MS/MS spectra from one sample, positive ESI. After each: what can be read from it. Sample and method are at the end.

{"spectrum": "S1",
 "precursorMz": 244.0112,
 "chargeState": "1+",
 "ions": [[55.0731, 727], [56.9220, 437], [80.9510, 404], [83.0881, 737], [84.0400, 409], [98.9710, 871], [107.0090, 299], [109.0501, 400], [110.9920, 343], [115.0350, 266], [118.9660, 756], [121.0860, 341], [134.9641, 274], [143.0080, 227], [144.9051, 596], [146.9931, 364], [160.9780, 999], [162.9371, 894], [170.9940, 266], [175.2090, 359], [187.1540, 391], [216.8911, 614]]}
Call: Unassigned. Eluted at 44.6 min.

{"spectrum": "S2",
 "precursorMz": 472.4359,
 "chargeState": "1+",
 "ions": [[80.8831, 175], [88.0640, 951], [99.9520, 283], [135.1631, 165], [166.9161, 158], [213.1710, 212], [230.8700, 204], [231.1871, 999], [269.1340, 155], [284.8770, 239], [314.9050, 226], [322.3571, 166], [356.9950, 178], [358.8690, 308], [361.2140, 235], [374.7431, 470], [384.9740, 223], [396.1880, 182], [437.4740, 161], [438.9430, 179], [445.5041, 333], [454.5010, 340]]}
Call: Tentative composition C28H58NO4+. Some main peaks are unassigned, so the spectrum may be mixed. Eluted at 44.6 min.

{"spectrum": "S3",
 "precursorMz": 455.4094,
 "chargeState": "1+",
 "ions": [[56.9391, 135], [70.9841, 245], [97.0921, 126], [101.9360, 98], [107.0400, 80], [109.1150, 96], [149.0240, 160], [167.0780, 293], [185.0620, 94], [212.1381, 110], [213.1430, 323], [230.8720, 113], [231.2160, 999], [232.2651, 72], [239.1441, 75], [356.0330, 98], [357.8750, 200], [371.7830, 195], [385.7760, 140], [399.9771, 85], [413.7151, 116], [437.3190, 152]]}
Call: Tentative composition C28H55O4+. A better scan would help confirm this. Some main peaks are unassigned, so the spectrum may be mixed. Eluted at 44.6 min.

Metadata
Sample origin: Homo sapiens
MS platform: Orbitrap Eclipse
Material: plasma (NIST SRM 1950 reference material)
Method: MS/MS in quadrupole linear ion trap
Title: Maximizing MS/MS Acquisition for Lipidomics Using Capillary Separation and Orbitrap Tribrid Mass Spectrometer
Tags: lipidomics, nanoLC, tribrid instrument
